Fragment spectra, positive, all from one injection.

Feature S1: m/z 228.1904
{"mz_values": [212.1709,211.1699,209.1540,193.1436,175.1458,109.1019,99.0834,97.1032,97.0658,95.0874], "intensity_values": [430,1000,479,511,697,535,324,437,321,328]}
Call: No confident match or formula. Retention time: 4.6 min.

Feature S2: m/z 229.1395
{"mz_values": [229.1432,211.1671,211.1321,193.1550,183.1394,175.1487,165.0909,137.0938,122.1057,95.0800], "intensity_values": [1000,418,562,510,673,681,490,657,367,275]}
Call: Mass differences fit H2O to 211.1321. Retention time: 4.6 min.

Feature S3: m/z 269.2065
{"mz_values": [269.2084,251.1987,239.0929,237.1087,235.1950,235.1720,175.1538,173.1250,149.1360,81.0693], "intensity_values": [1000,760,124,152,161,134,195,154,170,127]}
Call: Mass differences fit H2O to 251.1987. Formula candidates: C16H29O3+, score 0.69. Assuming C16H29O3+: assigned ions: 251.1987 C16H27O2+, 235.1720 C15H23O2+, 81.0693 C6H9+. Retention time: 4.7 min.

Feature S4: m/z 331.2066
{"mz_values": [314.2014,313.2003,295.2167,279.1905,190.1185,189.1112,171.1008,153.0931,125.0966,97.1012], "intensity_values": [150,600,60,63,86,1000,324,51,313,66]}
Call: Mass differences fit H2O to 313.2003. By mass alone: 97.1012 C7H13+. Formula candidates: C17H31O6+, score 0.21. Retention time: 4.8 min.

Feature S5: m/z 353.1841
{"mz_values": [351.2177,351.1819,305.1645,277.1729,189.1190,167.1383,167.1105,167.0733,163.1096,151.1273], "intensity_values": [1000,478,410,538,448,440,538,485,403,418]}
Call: Best ion formula, uncertain: C21H25N2O3+. Retention time: 4.8 min.

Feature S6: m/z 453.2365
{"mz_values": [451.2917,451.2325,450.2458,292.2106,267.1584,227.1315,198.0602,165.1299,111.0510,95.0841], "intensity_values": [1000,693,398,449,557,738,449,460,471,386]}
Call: Unknown. Retention time: 4.9 min.

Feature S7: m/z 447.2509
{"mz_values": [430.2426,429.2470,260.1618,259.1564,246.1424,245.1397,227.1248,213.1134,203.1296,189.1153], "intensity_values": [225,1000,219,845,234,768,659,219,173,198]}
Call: Mass differences fit H2O to 429.2470. Retention time: 5.0 min.

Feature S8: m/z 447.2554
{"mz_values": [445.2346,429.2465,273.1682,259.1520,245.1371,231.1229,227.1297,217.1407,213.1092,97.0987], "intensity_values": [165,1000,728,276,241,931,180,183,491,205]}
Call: Mass differences fit H2O to 429.2465. Formula candidates: C21H36N4NaO5+, score 0.11. Retention time: 5.0 min.

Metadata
Organism or sample type: Mus musculus
MS platform: maXis
Preparation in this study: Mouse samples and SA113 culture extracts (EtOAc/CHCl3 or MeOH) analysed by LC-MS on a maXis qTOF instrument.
This injection: group: G3
Study: Staphylococcus aureus SA113 - Mice atopic dermatitis experiments
Accession: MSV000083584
